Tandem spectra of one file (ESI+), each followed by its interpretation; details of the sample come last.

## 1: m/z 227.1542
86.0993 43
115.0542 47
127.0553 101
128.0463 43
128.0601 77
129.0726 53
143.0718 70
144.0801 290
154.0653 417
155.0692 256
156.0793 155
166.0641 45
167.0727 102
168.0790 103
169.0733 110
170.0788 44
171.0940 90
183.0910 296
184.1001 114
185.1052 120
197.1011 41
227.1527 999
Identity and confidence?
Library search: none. Formula candidates: C15H19N2+ (score 0.95, explains 43%). If right, neutral C15H18N2, [M+H]+. If C15H19N2+: peaks explained: 183.0910 C12H11N2+, 154.0653 C11H8N+, 144.0801 C10H10N+, 127.0553 C10H7+, 115.0542 C9H7+. Eluted at 14.9 min.

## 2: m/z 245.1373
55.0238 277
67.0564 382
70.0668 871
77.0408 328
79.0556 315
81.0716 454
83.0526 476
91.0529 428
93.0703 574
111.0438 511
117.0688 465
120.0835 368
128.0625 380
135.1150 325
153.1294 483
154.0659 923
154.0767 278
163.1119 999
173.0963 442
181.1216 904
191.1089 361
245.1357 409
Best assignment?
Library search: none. Formula: undetermined. Precursor loses CH2O2 + H2O to 181.1216. By mass alone: 93.0703 C7H9+. Eluted at 14.8 min.

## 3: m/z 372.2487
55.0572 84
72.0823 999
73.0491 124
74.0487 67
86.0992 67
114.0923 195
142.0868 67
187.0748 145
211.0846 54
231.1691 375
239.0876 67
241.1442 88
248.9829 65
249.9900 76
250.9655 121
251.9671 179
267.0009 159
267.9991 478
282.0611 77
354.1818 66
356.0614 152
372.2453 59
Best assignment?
C18H34N3O5+; most likely C18H33N3O5 as [M+H]+. No structure assigned. Much of the strong signal is not assigned to this ion. Eluted at 14.9 min.

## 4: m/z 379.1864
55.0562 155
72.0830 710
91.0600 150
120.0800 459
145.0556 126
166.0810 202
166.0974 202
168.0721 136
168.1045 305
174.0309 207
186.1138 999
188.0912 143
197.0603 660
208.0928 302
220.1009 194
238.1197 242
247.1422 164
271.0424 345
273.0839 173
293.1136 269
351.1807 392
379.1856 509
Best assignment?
Best ion formula, uncertain: C17H28N2NaO6+. This ion alone may not settle the call. Eluted at 14.8 min.

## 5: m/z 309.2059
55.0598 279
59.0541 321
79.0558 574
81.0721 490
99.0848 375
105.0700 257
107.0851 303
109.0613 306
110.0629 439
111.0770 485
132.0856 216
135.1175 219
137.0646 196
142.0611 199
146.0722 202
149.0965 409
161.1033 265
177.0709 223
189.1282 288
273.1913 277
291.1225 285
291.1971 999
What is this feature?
Composition C18H29O4+; not identified further. Much of the strong signal is not assigned to this ion. Eluted at 14.9 min.

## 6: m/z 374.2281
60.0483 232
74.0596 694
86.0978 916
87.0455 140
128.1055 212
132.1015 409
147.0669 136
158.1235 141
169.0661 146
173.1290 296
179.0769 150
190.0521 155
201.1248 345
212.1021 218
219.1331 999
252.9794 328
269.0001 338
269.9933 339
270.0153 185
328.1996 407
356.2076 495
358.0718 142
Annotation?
Best ion formula, uncertain: C17H32N3O6+. Eluted at 14.8 min.

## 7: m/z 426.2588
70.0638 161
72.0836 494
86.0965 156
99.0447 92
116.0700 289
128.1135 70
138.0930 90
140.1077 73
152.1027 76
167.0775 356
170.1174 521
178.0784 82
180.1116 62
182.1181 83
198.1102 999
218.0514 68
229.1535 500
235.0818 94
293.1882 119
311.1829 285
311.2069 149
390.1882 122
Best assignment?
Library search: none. Formula candidates: C21H36N3O6+ (score 0.08, explains 71%). By mass alone: 140.1077 C8H14NO+, 116.0700 C5H10NO2+, 99.0447 C5H7O2+, 86.0965 C5H12N+. Eluted at 14.8 min.

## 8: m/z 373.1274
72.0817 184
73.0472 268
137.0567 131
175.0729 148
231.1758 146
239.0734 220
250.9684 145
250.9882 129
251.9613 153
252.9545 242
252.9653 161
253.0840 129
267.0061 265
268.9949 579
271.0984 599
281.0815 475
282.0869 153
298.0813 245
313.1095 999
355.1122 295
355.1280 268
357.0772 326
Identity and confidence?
Best ion formula, uncertain: C20H21O7+. Much of the strong signal is not assigned to this ion. Eluted at 14.9 min.

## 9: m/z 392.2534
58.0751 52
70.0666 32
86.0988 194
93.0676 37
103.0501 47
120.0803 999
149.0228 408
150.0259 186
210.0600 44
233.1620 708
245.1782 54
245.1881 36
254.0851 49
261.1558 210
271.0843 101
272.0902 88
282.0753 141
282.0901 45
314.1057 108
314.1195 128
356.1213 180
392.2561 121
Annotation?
C21H34N3O4+; most likely C21H33N3O4 as [M+H]+. No structure assigned. Confidence 0.88. Eluted at 14.9 min.
Chance of each structure for C21H33N3O4 [M+H]+: Phe-Leu-Leu, CC(C)CC(NC(=O)C(CC(C)C)NC(=O)C(N)Cc1ccccc1)C(=O)O: 18% | Leu-Phe-Leu, CC(C)CC(N)C(=O)NC(Cc1ccccc1)C(=O)NC(CC(C)C)C(=O)O: 10% | Phe-Ile-Leu, CCC(C)C(NC(=O)C(N)Cc1ccccc1)C(=O)NC(CC(C)C)C(=O)O: 9% | Phe-Leu-Ile, CCC(C)C(NC(=O)C(CC(C)C)NC(=O)C(N)Cc1ccccc1)C(=O)O: 8% | Ile-Phe-Leu, CCC(C)C(N)C(=O)NC(Cc1ccccc1)C(=O)NC(CC(C)C)C(=O)O: 8% | none of these: 47%
Peak formulas, by exact mass: 103.0501 = C3H7N2O2+ | 120.0803 = C8H10N+ | 149.0228 = C8H5O3+ | 392.2561 = C21H34N3O4+ precursor

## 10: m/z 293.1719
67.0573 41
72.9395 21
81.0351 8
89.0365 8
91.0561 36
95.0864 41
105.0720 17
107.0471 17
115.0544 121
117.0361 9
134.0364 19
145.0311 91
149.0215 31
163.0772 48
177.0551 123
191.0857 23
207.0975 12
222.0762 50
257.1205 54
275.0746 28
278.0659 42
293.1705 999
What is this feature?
Composition C15H26NaO4+; not identified further. This ion alone may not settle the call. Eluted at 14.9 min.

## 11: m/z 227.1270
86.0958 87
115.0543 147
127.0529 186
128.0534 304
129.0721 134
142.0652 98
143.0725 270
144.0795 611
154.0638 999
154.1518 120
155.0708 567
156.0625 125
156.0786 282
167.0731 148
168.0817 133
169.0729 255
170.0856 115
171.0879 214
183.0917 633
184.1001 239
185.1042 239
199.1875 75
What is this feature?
Best ion formula, uncertain: C12H19O4+. Eluted at 14.8 min.

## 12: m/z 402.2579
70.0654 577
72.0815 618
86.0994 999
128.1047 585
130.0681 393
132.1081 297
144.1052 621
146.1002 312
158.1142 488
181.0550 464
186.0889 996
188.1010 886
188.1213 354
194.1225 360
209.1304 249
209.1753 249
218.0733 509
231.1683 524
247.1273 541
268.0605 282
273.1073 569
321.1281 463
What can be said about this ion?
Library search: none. Formula: undetermined. By mass alone: 72.0815 C4H10N+, 70.0654 C4H8N+. Eluted at 14.9 min.

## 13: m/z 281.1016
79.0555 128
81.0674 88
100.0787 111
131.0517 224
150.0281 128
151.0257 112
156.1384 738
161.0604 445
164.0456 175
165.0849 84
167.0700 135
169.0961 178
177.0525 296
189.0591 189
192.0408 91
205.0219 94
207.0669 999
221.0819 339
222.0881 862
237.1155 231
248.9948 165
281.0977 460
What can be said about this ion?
Best ion formula, uncertain: C14H17O6+. Confidence 0.80. Eluted at 14.9 min.
Peak formulas, by exact mass: 161.0604 = C10H9O2+ | 167.0700 = C9H11O3+ | 207.0669 = C11H11O4+ (loss of C3H6O2) | 221.0819 = C12H13O4+ (loss of C2H4O2) | 222.0881 = C12H14O4+•

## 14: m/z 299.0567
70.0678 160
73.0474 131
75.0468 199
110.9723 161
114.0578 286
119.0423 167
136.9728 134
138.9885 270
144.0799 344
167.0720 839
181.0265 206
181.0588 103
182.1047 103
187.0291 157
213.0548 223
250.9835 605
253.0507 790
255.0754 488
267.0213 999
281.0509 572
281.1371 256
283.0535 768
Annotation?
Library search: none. Formula: undetermined. Precursor loses CH2O2 to 253.0507. Eluted at 14.8 min.

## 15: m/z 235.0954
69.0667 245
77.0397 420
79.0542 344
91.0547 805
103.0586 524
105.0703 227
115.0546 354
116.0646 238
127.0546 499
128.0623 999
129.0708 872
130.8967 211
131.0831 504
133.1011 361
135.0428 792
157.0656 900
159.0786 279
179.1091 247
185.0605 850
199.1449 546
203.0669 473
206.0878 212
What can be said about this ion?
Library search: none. Formula candidates: C11H14F3O2+ (score 0.66, explains 64%); C13H15O4+ (score 0.33, explains 59%). If C11H14F3O2+: assigned ions: 203.0669 C10H10F3O+, 157.0656 C8H10FO2+, 135.0428 C6H6F3+, 133.1011 C10H13+, 79.0542 C6H7+. Eluted at 14.8 min.

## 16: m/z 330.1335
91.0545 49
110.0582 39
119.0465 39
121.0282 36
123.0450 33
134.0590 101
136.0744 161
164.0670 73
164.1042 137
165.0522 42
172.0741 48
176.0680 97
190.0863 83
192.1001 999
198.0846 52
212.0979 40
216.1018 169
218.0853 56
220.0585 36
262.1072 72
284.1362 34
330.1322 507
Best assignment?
C18H20NO5+; most likely C18H19NO5 as [M+H]+. No structure assigned. Eluted at 14.9 min.

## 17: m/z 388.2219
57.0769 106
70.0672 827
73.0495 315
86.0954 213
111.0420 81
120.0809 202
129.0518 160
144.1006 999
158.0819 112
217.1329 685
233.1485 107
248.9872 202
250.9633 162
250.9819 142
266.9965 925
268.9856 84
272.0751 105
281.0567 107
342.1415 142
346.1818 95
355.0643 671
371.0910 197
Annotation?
C21H30N3O4+; most likely C21H29N3O4 as [M+H]+. No structure assigned. Much of the strong signal is not assigned to this ion. Eluted at 14.8 min.

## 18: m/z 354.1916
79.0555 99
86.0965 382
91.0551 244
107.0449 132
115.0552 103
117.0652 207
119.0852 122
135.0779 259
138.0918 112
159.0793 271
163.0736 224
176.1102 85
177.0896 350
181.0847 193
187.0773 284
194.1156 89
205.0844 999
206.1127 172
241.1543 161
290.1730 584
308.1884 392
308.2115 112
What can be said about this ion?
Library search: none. Formula: undetermined. Precursor loses CH2O2 to 308.1884. By mass alone: 119.0852 C9H11+, 117.0652 C4H9N2O2+, 115.0552 C9H7+, 91.0551 C7H7+, 86.0965 C5H12N+. Eluted at 14.8 min.

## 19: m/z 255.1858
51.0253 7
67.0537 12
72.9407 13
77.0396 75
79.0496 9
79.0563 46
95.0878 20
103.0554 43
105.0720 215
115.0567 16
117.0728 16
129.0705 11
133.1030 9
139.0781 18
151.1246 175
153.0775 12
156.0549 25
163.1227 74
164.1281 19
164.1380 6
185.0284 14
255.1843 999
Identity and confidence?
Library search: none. Formula: undetermined. By mass alone: 163.1227 C10H15N2+, 129.0705 C10H9+, 103.0554 C8H7+, 77.0396 C6H5+, 67.0537 C5H7+. Eluted at 14.8 min.

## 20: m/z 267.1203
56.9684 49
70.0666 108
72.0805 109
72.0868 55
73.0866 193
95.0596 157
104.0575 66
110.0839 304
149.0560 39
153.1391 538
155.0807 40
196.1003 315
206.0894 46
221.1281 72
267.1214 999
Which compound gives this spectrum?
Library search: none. Formula: undetermined. By mass alone: 72.0805 C4H10N+. Eluted at 14.8 min.

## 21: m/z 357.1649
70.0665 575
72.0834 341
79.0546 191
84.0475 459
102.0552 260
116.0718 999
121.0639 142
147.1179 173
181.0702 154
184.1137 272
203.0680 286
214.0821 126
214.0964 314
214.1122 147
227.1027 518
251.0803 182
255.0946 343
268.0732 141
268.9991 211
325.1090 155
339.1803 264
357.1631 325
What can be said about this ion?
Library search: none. Formula: undetermined. By mass alone: 147.1179 C11H15+, 116.0718 C5H10NO2+, 102.0552 C4H8NO2+, 79.0546 C6H7+. Eluted at 14.9 min.

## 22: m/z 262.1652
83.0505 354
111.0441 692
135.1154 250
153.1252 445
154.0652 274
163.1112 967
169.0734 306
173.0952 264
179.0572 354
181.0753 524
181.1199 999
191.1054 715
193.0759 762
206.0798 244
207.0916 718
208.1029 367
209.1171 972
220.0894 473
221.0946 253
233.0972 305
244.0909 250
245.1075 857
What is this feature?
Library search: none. Formula: undetermined. Eluted at 14.8 min.

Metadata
Source given for the study: vinegar
Acquired on: Agilent 5977B,  TripleTOF5600
Material: commercial vinegar
Title: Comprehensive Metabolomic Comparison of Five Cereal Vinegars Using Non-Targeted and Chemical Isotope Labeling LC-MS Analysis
Keywords: GC-MS, LC-MS
Accession: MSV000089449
